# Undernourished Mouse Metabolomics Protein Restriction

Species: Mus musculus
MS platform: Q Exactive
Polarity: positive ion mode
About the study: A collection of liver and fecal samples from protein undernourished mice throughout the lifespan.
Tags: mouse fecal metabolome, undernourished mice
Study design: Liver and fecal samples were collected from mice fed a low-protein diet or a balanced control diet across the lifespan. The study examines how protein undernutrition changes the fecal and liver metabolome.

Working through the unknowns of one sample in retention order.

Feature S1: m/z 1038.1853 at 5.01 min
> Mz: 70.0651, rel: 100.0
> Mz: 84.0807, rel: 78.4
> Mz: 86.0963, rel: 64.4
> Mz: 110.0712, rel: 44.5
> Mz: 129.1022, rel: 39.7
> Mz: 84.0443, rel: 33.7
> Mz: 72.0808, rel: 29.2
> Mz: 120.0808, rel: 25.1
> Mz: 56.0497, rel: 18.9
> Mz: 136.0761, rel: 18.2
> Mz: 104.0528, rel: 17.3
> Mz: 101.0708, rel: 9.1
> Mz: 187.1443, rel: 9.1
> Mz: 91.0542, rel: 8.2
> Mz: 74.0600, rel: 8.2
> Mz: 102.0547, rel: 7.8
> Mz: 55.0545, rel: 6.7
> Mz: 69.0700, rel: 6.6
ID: Fragments with one fitting formula: 136.0761 C8H10NO+, 129.1022 C6H13N2O+, 120.0808 C8H10N+, 110.0712 C5H8N3+, 102.0547 C4H8NO2+, 101.0708 C4H9N2O+, 91.0542 C7H7+, 86.0963 C5H12N+, 84.0807 C5H10N+, 84.0443 C4H6NO+, 74.0600 C3H8NO+, 72.0808 C4H10N+, 70.0651 C4H8N+, 69.0700 C5H9+, 56.0497 C3H6N+, 55.0545 C4H7+. Commonly read as 136.0761 (tyrosine immonium), 120.0808 (phenylalanine immonium), 110.0712 (histidine immonium), though other structures fit.

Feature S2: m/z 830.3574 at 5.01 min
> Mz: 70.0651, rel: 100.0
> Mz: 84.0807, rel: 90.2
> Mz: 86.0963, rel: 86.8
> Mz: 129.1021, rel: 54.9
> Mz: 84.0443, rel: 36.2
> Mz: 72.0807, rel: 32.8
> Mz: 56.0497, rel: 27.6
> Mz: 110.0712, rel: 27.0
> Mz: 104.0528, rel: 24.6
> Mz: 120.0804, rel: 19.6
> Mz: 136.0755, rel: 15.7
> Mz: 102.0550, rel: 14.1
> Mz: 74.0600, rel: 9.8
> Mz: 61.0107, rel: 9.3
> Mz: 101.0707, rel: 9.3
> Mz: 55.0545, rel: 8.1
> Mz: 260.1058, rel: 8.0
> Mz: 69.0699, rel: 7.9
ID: Fragments with one fitting formula: 136.0755 C8H10NO+, 129.1021 C6H13N2O+, 120.0804 C8H10N+, 110.0712 C5H8N3+, 102.0550 C4H8NO2+, 101.0707 C4H9N2O+, 86.0963 C5H12N+, 84.0807 C5H10N+, 84.0443 C4H6NO+, 74.0600 C3H8NO+, 72.0807 C4H10N+, 70.0651 C4H8N+, 69.0699 C5H9+, 56.0497 C3H6N+, 55.0545 C4H7+. Commonly read as 136.0755 (tyrosine immonium), 120.0804 (phenylalanine immonium), 110.0712 (histidine immonium), though other structures fit.

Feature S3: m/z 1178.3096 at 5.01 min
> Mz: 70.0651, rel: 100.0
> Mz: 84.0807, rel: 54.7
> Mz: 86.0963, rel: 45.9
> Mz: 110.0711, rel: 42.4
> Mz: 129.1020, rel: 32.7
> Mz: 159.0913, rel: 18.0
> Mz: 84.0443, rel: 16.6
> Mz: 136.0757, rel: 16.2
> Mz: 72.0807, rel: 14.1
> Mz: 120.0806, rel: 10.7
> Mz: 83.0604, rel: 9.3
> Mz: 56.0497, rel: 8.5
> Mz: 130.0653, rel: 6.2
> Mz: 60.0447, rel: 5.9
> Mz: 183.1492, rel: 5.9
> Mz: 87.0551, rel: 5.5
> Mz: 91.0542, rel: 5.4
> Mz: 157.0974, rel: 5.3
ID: Fragments with one fitting formula: 159.0913 C10H11N2+, 157.0974 C7H13N2O2+, 136.0757 C8H10NO+, 130.0653 C9H8N+, 129.1020 C6H13N2O+, 120.0806 C8H10N+, 110.0711 C5H8N3+, 91.0542 C7H7+, 87.0551 C3H7N2O+, 86.0963 C5H12N+, 84.0807 C5H10N+, 84.0443 C4H6NO+, 83.0604 C4H7N2+, 72.0807 C4H10N+, 70.0651 C4H8N+, 60.0447 C2H6NO+, 56.0497 C3H6N+. Commonly read as 159.0913 (tryptophan immonium), 136.0757 (tyrosine immonium), 110.0711 (histidine immonium), though other structures fit.
